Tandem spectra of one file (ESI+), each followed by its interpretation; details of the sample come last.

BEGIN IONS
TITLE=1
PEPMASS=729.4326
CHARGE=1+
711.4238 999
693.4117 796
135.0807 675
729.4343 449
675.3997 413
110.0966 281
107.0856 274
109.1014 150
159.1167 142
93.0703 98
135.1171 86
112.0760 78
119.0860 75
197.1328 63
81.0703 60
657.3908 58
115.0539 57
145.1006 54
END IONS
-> Low-mass fragments fit 159.1167 C12H15+, 135.1171 C10H15+, 135.0807 C9H11O+, 119.0860 C9H11+, 115.0539 C9H7+, 112.0760 C6H10NO+, 110.0966 C7H12N+, 109.1014 C8H13+, 107.0856 C8H11+, 93.0703 C7H9+, 81.0703 C6H9+. Elutes at 337 s.

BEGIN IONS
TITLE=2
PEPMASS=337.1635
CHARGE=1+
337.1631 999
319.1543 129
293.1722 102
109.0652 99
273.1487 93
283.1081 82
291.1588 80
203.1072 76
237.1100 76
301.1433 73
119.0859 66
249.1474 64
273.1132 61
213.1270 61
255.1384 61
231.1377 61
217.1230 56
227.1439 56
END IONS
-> Low-mass fragments fit 119.0859 C9H11+, 109.0652 C7H9O+. Elutes at 342 s.

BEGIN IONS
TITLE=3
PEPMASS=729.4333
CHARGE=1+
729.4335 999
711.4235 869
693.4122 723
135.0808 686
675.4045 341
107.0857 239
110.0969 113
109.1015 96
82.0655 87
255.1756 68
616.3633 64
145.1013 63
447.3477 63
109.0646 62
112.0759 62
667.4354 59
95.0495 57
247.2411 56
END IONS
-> Low-mass fragments fit 145.1013 C11H13+, 135.0808 C9H11O+, 112.0759 C6H10NO+, 110.0969 C7H12N+, 109.1015 C8H13+, 109.0646 C7H9O+, 107.0857 C8H11+, 95.0495 C6H7O+, 82.0655 C5H8N+. Elutes at 342 s.

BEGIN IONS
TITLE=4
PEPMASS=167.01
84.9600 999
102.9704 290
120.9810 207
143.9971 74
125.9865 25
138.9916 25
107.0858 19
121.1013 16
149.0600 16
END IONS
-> Reads as calcium adduct ion (CaC3H8N2O2Na+). Elutes at 345 s.

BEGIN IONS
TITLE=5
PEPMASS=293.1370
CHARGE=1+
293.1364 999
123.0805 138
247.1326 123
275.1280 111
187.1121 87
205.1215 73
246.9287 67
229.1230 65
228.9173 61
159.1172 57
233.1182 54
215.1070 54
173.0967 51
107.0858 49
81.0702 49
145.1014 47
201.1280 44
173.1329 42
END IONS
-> Low-mass fragments fit 173.1329 C13H17+, 159.1172 C12H15+, 145.1014 C11H13+, 123.0805 C8H11O+, 107.0858 C8H11+, 81.0702 C6H9+. Elutes at 346 s.

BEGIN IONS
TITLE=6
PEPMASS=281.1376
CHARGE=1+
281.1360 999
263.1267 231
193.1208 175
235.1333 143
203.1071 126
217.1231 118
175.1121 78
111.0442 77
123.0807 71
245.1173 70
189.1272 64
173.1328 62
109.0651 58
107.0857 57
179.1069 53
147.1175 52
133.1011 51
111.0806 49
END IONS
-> Low-mass fragments fit 173.1328 C13H17+, 147.1175 C11H15+, 133.1011 C10H13+, 123.0807 C8H11O+, 111.0806 C7H11O+, 111.0442 C6H7O2+, 109.0651 C7H9O+, 107.0857 C8H11+. Elutes at 353 s.

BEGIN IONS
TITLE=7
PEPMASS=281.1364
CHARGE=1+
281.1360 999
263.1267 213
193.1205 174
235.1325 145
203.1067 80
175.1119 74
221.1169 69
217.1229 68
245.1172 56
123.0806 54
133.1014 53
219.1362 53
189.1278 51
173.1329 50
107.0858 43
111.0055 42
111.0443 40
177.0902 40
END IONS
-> Low-mass fragments fit 123.0806 C8H11O+, 111.0443 C6H7O2+, 107.0858 C8H11+. Elutes at 355 s.

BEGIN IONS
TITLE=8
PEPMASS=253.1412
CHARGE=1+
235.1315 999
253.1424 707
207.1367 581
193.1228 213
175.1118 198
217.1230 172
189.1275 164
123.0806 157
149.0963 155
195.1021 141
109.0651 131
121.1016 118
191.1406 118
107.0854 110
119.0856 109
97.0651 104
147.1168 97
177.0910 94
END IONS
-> Low-mass fragments fit 97.0651 C6H9O+. Elutes at 357 s.

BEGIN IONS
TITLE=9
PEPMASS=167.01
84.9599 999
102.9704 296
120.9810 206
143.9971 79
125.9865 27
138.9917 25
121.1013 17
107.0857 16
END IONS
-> Reads as calcium adduct ion (CaC3H8N2O2Na+). Elutes at 358 s.

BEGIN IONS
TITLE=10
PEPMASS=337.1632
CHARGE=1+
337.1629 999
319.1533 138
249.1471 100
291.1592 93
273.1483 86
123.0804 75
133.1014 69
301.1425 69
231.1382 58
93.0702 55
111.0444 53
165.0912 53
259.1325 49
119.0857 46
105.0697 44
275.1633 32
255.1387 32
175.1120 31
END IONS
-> Low-mass fragments fit 165.0912 C10H13O2+, 133.1014 C10H13+, 123.0804 C8H11O+, 119.0857 C9H11+, 111.0444 C6H7O2+, 105.0697 C8H9+, 93.0702 C7H9+. Elutes at 363 s.

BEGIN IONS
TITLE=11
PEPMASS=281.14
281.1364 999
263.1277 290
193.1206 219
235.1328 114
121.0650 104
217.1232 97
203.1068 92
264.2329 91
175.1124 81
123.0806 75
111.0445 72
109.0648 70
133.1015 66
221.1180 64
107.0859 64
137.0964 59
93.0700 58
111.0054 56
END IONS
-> Low-mass fragments fit 137.0964 C9H13O+, 133.1015 C10H13+, 123.0806 C8H11O+, 121.0650 C8H9O+, 111.0445 C6H7O2+, 109.0648 C7H9O+, 107.0859 C8H11+, 93.0700 C7H9+. Elutes at 363 s.

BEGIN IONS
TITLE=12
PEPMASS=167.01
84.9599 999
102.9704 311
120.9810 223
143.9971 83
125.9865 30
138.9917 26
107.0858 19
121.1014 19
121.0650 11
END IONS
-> Reads as calcium adduct ion (CaC3H8N2O2Na+). Elutes at 364 s.

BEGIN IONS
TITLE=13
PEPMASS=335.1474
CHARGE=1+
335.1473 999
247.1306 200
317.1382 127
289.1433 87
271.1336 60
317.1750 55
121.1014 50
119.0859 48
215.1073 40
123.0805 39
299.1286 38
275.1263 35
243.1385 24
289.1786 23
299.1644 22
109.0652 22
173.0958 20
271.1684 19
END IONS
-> Low-mass fragments fit 123.0805 C8H11O+, 121.1014 C9H13+, 119.0859 C9H11+, 109.0652 C7H9O+. Elutes at 369 s.

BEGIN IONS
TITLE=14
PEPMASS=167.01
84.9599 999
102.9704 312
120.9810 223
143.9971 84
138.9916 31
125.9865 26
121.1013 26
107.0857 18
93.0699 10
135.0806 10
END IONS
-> Reads as calcium adduct ion (CaC3H8N2O2Na+). Elutes at 370 s.

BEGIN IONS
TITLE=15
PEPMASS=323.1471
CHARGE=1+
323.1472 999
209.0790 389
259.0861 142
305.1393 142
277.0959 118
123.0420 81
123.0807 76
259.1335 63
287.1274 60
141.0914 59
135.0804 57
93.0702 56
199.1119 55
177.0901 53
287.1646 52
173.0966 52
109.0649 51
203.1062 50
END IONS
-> Low-mass fragments fit 141.0914 C8H13O2+, 135.0804 C9H11O+, 123.0807 C8H11O+, 109.0649 C7H9O+, 93.0702 C7H9+. Elutes at 372 s.

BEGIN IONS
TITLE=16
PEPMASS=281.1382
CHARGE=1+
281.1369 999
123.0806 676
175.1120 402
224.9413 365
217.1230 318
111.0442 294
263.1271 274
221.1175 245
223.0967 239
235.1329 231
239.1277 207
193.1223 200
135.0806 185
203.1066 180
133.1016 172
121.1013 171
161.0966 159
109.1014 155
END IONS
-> Low-mass fragments fit 135.0806 C9H11O+, 133.1016 C10H13+, 123.0806 C8H11O+, 121.1013 C9H13+, 111.0442 C6H7O2+, 109.1014 C8H13+. Elutes at 380 s.

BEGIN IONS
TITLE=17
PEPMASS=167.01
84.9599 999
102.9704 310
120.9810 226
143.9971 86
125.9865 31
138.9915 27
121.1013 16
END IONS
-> Reads as calcium adduct ion (CaC3H8N2O2Na+). Elutes at 385 s.

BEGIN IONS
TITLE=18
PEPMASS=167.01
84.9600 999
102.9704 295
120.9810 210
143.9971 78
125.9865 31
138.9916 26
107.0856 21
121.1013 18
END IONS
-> Reads as calcium adduct ion (CaC3H8N2O2Na+). Elutes at 391 s.

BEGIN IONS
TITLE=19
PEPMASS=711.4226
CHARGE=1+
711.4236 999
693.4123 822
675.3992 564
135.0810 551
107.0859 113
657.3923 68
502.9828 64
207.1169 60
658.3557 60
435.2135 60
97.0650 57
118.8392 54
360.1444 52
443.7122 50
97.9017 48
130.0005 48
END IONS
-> Low-mass fragments fit 135.0810 C9H11O+, 107.0859 C8H11+, 97.0650 C6H9O+. Elutes at 393 s.

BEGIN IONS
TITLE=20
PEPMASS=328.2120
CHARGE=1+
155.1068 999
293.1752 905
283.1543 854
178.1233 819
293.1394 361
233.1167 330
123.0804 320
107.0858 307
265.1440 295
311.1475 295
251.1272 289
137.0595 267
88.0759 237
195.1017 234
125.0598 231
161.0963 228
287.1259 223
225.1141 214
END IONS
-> Low-mass fragments fit 155.1068 C9H15O2+, 125.0598 C7H9O2+, 123.0804 C8H11O+, 107.0858 C8H11+, 88.0759 C4H10NO+. Elutes at 395 s.

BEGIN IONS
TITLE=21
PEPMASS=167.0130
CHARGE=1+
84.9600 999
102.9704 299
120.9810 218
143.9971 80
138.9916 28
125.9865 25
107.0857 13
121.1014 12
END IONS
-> Likely inorganic or metal-containing ion. Elutes at 397 s.

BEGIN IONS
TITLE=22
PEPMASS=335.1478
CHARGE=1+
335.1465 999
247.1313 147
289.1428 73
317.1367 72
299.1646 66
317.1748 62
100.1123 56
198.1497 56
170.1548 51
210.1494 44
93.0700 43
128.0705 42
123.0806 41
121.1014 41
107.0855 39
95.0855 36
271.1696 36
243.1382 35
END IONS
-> Low-mass fragments fit 128.0705 C6H10NO2+, 123.0806 C8H11O+, 121.1014 C9H13+, 107.0855 C8H11+, 100.1123 C6H14N+, 95.0855 C7H11+, 93.0700 C7H9+. Elutes at 399 s.

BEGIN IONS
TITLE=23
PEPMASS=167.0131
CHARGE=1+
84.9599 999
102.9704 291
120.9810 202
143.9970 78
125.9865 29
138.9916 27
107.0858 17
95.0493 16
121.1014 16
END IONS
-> Likely inorganic or metal-containing ion. Elutes at 403 s.

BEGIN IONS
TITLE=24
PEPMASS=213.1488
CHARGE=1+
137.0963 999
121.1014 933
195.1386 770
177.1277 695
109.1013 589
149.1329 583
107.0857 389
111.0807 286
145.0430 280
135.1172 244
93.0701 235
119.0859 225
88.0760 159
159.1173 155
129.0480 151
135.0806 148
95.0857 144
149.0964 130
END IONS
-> Low-mass fragments fit 149.1329 C11H17+, 137.0963 C9H13O+, 135.1172 C10H15+, 121.1014 C9H13+, 111.0807 C7H11O+, 109.1013 C8H13+, 107.0857 C8H11+, 95.0857 C7H11+, 93.0701 C7H9+. Elutes at 411 s.

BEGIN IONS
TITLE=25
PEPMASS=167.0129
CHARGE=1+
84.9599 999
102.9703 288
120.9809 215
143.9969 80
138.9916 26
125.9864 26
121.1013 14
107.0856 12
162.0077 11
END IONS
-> Likely inorganic or metal-containing ion. Elutes at 421 s.

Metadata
Mass spectrometer: Q-Exactive
Preparation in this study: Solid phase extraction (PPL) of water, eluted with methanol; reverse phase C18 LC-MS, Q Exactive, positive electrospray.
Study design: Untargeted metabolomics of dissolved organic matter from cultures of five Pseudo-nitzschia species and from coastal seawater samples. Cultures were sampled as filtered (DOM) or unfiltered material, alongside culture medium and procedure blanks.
Material: culture dissolved organic matter
Extract: unfiltered
Run type: medium control
Title: Pseudonitzschia Metabolomes
Keywords: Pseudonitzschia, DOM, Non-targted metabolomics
